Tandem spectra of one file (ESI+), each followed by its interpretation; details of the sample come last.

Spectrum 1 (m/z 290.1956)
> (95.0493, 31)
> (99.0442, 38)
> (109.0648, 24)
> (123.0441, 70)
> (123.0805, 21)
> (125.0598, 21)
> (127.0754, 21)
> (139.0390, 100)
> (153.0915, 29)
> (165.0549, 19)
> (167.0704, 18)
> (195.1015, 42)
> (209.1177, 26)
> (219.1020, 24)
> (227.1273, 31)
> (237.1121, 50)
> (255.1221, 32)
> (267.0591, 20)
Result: Best ion formula, uncertain: C14H28NO5+. A better scan would help confirm this. RT 111 s.
Fragment ions: 95.0493: C6H7O+; 99.0442: C5H7O2+; 109.0648: C7H9O+; 123.0441: C7H7O2+; 125.0598: C7H9O2+; 127.0754: C7H11O2+; 139.0390: C7H7O3+; 153.0915: C9H13O2+; 195.1015: C11H15O3+ (loss of C3H13NO2); 209.1177: C12H17O3+ (loss of C2H11NO2); 227.1273: C12H19O4+ (loss of C2H9NO)

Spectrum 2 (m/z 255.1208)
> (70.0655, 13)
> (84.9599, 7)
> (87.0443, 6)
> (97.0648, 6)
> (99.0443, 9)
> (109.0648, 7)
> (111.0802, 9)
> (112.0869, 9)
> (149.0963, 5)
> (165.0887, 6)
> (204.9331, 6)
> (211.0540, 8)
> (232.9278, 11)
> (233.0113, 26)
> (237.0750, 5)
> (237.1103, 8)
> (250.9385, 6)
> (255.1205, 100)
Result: Neutral losses: H2O to 237.1103. By mass alone: 112.0869 C5H10N3+, 87.0443 C4H7O2+, 70.0655 C4H8N+. Often a marker: 70.0655 (proline immonium); isomers are possible. RT 102 s.

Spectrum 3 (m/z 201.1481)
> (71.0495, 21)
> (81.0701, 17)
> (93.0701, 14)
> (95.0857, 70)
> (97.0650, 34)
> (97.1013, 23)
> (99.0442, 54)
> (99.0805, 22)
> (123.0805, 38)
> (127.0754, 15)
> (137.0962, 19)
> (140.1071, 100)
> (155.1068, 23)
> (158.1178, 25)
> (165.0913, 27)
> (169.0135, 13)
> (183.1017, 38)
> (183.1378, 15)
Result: Ion C11H21O3+, likely [M+H]+ of C11H20O3; structure open. RT 103 s.
Fragment ions: 71.0495: C4H7O+; 81.0701: C6H9+; 93.0701: C7H9+; 95.0857: C7H11+; 97.0650: C6H9O+; 97.1013: C7H13+; 99.0442: C5H7O2+; 99.0805: C6H11O+; 127.0754: C7H11O2+ (loss of C4H10O); 137.0962: C9H13O+ (loss of C2H8O2); 155.1068: C9H15O2+ (loss of C2H6O); 183.1378: C11H19O2+ (loss of H2O)

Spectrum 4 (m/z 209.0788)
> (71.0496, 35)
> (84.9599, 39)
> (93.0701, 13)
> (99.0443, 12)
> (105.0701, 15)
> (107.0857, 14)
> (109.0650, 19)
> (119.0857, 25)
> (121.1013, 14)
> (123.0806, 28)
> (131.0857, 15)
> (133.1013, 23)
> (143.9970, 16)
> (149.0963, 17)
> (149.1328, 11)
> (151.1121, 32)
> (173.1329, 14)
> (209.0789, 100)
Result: Best ion formula, uncertain: C9H14NaO4+. RT 122 s.
Fragment ions: 71.0496: C4H7O+; 93.0701: C7H9+; 99.0443: C5H7O2+; 105.0701: C8H9+; 107.0857: C8H11+; 109.0650: C7H9O+; 209.0789: C9H14NaO4+ (precursor)

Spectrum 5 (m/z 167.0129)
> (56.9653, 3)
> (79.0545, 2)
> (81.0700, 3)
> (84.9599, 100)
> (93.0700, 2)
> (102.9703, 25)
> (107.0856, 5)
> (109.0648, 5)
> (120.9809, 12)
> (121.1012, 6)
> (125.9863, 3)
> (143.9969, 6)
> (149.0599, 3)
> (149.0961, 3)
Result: Likely inorganic or metal-containing ion. RT 109 s.

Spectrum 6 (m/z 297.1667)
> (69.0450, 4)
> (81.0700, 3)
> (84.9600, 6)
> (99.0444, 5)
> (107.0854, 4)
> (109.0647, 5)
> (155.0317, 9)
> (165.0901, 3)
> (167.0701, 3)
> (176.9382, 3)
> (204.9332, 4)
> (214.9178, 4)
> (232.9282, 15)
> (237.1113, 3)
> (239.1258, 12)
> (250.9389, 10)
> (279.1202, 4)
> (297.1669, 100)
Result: Likely inorganic or metal-containing ion. A better scan would help confirm this. RT 114 s.

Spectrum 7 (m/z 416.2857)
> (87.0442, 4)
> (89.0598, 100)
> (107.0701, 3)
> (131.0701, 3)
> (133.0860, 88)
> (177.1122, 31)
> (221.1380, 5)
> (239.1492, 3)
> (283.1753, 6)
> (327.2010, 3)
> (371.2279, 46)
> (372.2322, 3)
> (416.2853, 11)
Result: Ion C18H42NO9+, likely [M+NH4]+ of C18H38O9; structure open. Class: Organooxygen compounds. RT 117 s.
Fragment ions: 89.0598: C4H9O2+; 177.1122: C8H17O4+; 221.1380: C10H21O5+; 283.1753: C12H27O7+; 371.2279: C16H35O9+ (loss of C2H7N); 416.2853: C18H42NO9+ (precursor)
Chance of each structure for C18H38O9 [M+NH4]+: 3,6,9,12,15,18,21,24-octaoxahexacosan-1-ol, CCOCCOCCOCCOCCOCCOCCOCCOCCO: 0.41; none of these: 0.59

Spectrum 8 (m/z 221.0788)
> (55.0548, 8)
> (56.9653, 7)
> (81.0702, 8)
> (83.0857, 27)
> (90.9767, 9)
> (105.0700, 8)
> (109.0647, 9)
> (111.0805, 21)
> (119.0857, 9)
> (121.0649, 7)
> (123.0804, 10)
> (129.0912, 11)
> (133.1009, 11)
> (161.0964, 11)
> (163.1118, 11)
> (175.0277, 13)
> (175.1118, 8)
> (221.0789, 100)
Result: Ion C10H14NaO4+, likely [M+Na]+ of C10H14O4; structure open. Another ion of the same compound would help confirm this. RT 108 s.
Fragment ions: 55.0548: C4H7+; 81.0702: C6H9+; 83.0857: C6H11+; 105.0700: C8H9+; 109.0647: C7H9O+; 111.0805: C7H11O+; 119.0857: C9H11+; 121.0649: C8H9O+; 129.0912: C7H13O2+ (loss of C3HNaO2); 221.0789: C10H14NaO4+ (precursor)

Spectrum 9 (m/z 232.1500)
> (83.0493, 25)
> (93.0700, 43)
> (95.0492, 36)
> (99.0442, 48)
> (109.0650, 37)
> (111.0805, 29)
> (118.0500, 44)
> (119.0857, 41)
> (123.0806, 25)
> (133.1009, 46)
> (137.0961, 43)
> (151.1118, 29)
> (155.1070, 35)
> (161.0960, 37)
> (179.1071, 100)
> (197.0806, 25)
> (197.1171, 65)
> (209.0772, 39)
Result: No confident match or formula. RT 108 s.

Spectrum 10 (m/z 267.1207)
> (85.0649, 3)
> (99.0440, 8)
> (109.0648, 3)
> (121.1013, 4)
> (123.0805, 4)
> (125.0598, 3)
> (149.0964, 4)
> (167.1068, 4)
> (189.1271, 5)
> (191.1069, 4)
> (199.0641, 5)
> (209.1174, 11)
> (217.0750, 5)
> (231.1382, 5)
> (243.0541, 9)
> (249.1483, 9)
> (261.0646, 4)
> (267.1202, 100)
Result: Ion C12H20NaO5+, likely [M+Na]+ of C12H20O5; structure open. RT 113 s.
Fragment ions: 85.0649: C5H9O+; 99.0440: C5H7O2+; 109.0648: C7H9O+; 125.0598: C7H9O2+; 149.0964: C10H13O+; 167.1068: C10H15O2+; 191.1069: C12H15O2+ (loss of H5NaO3); 209.1174: C12H17O3+ (loss of H3NaO2); 267.1202: C12H20NaO5+ (precursor)

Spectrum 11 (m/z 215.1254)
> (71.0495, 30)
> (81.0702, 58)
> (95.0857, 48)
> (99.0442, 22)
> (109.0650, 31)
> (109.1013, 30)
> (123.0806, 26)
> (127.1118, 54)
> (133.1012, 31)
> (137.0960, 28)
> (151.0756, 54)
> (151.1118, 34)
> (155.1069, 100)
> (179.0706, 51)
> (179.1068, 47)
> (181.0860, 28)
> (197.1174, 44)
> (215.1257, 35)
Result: No annotation. RT 118 s.

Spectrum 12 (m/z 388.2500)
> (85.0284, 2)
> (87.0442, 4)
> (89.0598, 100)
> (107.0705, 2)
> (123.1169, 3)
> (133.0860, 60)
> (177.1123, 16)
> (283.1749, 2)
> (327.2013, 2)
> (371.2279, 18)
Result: By mass alone: 89.0598 C4H9O2+. Often a marker: 89.0598 (polyethylene glycol unit); isomers are possible. Formula candidates: C20H38NO4S+ 0.14. RT 114 s.

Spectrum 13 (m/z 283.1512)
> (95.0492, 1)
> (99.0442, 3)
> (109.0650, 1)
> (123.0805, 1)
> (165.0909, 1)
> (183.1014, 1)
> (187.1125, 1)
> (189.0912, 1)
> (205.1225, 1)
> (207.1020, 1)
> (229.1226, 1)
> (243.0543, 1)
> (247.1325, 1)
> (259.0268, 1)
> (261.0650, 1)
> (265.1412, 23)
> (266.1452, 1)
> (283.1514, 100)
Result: Ion C13H24NaO5+, likely [M+Na]+ of C13H24O5; structure open. RT 122 s.
Fragment ions: 95.0492: C6H7O+; 99.0442: C5H7O2+; 109.0650: C7H9O+; 265.1412: C13H22NaO4+ (loss of H2O); 283.1514: C13H24NaO5+ (precursor)

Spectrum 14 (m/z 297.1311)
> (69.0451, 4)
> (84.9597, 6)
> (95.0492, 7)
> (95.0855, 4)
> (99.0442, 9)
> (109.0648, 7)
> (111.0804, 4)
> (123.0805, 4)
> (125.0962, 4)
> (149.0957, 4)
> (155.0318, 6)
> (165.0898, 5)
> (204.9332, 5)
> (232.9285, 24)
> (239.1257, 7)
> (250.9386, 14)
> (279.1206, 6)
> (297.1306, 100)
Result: Best ion formula, uncertain: C13H22NaO6+. RT 116 s.
Fragment ions: 95.0492: C6H7O+; 95.0855: C7H11+; 99.0442: C5H7O2+; 109.0648: C7H9O+; 111.0804: C7H11O+; 149.0957: C10H13O+; 155.0318: C5H8NaO4+; 165.0898: C8H14NaO2+; 239.1257: C11H20NaO4+ (loss of C2H2O2); 279.1206: C13H20NaO5+ (loss of H2O); 297.1306: C13H22NaO6+ (precursor)

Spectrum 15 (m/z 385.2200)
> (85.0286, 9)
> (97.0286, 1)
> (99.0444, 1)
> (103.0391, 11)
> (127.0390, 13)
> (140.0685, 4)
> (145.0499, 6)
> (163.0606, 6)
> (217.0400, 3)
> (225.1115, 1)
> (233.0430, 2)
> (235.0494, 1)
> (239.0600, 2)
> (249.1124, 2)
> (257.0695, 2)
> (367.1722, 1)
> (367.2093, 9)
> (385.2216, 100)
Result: Neutral losses: H2O to 367.2093. Formula candidates: C18H34NaO7+ 0.63. The first would be C18H34O7 as [M+Na]+. Assuming C18H34NaO7+: main product ions: 367.2093 C18H32NaO6+, 163.0606 C6H11O5+, 145.0499 C6H9O4+, 127.0390 C6H7O3+, 103.0391 C4H7O3+, 99.0444 C5H7O2+, 97.0286 C5H5O2+, 85.0286 C4H5O2+. RT 106 s.

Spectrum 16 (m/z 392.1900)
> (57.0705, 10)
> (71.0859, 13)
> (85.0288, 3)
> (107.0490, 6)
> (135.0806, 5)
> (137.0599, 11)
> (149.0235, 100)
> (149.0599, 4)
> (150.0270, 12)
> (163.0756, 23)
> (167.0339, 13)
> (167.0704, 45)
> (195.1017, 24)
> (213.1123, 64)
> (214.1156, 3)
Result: Tentatively Dihydrosyringin, COc1cc(CCCO)cc(OC)c1OC1OC(CO)C(O)C(O)C1O or a related isomer (C17H26O9, [M+NH4]+). RT 108 s.
Fragment ions: 57.0705: C4H9+; 71.0859: C5H11+; 107.0490: C7H7O+; 135.0806: C9H11O+; 137.0599: C8H9O2+; 149.0235: C8H5O3+; 163.0756: C10H11O2+; 167.0339: C8H7O4+; 167.0704: C9H11O3+; 195.1017: C11H15O3+; 213.1123: C11H17O4+
Chance of each structure for C17H26O9 [M+NH4]+: Dihydrosyringin, COc1cc(CCCO)cc(OC)c1OC1OC(CO)C(O)C(O)C1O: 0.34; none of these: 0.66

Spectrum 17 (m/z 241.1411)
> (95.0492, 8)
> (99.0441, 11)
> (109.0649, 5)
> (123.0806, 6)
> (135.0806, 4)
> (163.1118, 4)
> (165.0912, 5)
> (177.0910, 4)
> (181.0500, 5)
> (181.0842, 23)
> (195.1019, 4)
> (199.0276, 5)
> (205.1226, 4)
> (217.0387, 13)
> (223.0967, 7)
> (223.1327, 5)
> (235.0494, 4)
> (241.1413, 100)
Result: Ion C11H22NaO4+, likely [M+Na]+ of C11H22O4; structure open. Another ion of the same compound would help confirm this. RT 104 s.
Fragment ions: 95.0492: C6H7O+; 99.0441: C5H7O2+; 109.0649: C7H9O+; 135.0806: C9H11O+; 163.1118: C11H15O+ (loss of H7NaO3); 181.0842: C8H14NaO3+ (loss of C3H8O); 241.1413: C11H22NaO4+ (precursor)

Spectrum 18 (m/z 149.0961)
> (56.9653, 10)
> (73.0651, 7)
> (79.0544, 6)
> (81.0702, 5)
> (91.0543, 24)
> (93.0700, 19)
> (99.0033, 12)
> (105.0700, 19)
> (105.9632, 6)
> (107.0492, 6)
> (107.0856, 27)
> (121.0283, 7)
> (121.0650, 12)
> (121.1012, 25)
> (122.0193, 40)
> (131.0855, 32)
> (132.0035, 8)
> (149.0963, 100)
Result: The ion is C10H13O+. RT 117 s.
Fragment ions: 73.0651: C4H9O+ (loss of C6H4); 79.0544: C6H7+ (loss of C4H6O); 81.0702: C6H9+ (loss of C4H4O); 91.0543: C7H7+ (loss of C3H6O); 93.0700: C7H9+ (loss of C3H4O); 105.0700: C8H9+ (loss of C2H4O); 107.0492: C7H7O+ (loss of C3H6); 107.0856: C8H11+ (loss of C2H2O); 121.0650: C8H9O+ (loss of C2H4); 131.0855: C10H11+ (loss of H2O); 149.0963: C10H13O+ (precursor)

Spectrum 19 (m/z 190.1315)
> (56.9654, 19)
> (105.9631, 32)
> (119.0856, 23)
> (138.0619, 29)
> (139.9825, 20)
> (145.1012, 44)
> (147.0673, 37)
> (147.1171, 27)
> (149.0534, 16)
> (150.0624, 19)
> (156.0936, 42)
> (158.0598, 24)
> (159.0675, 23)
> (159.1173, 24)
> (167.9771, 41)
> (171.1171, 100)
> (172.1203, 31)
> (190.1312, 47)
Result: Unassigned. RT 115 s.

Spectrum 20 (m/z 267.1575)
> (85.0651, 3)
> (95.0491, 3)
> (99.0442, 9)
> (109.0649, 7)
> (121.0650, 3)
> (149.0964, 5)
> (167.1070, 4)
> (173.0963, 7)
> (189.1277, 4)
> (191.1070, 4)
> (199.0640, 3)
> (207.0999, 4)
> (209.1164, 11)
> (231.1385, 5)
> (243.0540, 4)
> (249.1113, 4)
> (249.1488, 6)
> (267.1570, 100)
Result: Formula candidates: C15H23O4+ 0.74. Assuming C15H23O4+: assigned ions: 249.1488 C15H21O3+, 231.1385 C15H19O2+, 209.1164 C12H17O3+, 191.1070 C12H15O2+, 189.1277 C13H17O+, 173.0963 C12H13O+, 167.1070 C10H15O2+, 149.0964 C10H13O+, 121.0650 C8H9O+, 109.0649 C7H9O+, 99.0442 C5H7O2+, 95.0491 C6H7O+, 85.0651 C5H9O+. RT 123 s.

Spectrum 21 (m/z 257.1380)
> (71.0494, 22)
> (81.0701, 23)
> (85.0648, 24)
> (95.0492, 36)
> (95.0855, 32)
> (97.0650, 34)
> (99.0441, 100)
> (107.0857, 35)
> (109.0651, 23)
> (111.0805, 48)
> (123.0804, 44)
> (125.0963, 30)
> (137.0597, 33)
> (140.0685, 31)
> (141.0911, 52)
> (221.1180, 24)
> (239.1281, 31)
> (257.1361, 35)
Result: Best ion formula, uncertain: C13H21O5+. A better scan would help confirm this. RT 113 s.
Fragment ions: 71.0494: C4H7O+; 81.0701: C6H9+; 85.0648: C5H9O+; 95.0492: C6H7O+; 95.0855: C7H11+; 97.0650: C6H9O+; 99.0441: C5H7O2+; 107.0857: C8H11+; 109.0651: C7H9O+; 111.0805: C7H11O+; 137.0597: C8H9O2+; 141.0911: C8H13O2+; 221.1180: C13H17O3+ (loss of 2 H2O); 239.1281: C13H19O4+ (loss of H2O); 257.1361: C13H21O5+ (precursor)

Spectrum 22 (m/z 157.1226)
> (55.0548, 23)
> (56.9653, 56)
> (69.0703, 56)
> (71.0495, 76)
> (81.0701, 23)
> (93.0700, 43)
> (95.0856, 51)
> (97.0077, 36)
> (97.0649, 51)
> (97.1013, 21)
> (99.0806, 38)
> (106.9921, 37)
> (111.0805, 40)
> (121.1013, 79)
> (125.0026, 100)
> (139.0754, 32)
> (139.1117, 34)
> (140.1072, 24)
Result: Ion C9H17O2+, likely [M+H]+ of C9H16O2; structure open. RT 104 s.
Fragment ions: 55.0548: C4H7+; 69.0703: C5H9+ (loss of C4H8O2); 71.0495: C4H7O+ (loss of C5H10O); 81.0701: C6H9+ (loss of C3H8O2); 93.0700: C7H9+ (loss of C2H8O2); 95.0856: C7H11+ (loss of C2H6O2); 97.0649: C6H9O+ (loss of C3H8O); 97.1013: C7H13+ (loss of C2H4O2); 99.0806: C6H11O+ (loss of C3H6O); 111.0805: C7H11O+ (loss of C2H6O); 139.1117: C9H15O+ (loss of H2O)

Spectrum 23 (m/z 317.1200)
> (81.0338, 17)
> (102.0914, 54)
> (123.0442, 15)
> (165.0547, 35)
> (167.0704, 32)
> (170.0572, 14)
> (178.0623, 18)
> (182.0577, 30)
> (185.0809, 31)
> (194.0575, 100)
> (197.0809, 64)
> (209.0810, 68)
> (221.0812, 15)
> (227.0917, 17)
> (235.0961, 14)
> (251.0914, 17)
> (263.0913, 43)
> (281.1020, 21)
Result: Best ion formula, uncertain: C12H22NaO8+. A better scan would help confirm this. RT 103 s.
Fragment ions: 81.0338: C5H5O+; 123.0442: C7H7O2+; 165.0547: C9H9O3+; 167.0704: C9H11O3+; 170.0572: C8H10O4+•; 178.0623: C10H10O3+•; 182.0577: C9H10O4+•; 185.0809: C9H13O4+; 194.0575: C10H10O4+•; 197.0809: C10H13O4+; 209.0810: C11H13O4+; 221.0812: C12H13O4+ (loss of H9NaO4); 227.0917: C11H15O5+ (loss of CH7NaO3)

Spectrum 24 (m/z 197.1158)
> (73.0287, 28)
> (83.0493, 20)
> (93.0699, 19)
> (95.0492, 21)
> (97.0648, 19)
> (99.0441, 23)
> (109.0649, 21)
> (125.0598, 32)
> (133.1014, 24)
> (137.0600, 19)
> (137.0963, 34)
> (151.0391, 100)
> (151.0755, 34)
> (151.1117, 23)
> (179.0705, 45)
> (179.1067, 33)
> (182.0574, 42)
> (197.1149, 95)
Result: Neutral losses: CH2O2 to 151.1117. By mass alone: 93.0699 C7H9+, 73.0287 C3H5O2+. RT 105 s.

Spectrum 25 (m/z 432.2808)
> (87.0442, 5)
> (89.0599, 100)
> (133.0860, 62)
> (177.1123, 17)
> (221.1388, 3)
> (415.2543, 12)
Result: Likely Nonaethylene glycol, OCCOCCOCCOCCOCCOCCOCCOCCOCCO (C18H38O10, [M+NH4]+). Class: Organooxygen compounds. RT 125 s.
Fragment ions: 87.0442: C4H7O2+; 89.0599: C4H9O2+ (piece *CCOCCO); 177.1123: C8H17O4+ (piece *CCOCCOCCOCCO); 415.2543: C18H39O10+ (loss of NH3)
Chance of each structure for C18H38O10 [M+NH4]+: Nonaethylene glycol, OCCOCCOCCOCCOCCOCCOCCOCCOCCO: 0.88; none of these: 0.12

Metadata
Organism: Homo sapiens
Instrument: Q Exactive
Clinical group: healthy
Material: arm skin
Method: C18 positive ESI, Q Exactive
Extract: ethanol-water (9:1)
Project: Amerindians UrbanizationGradient
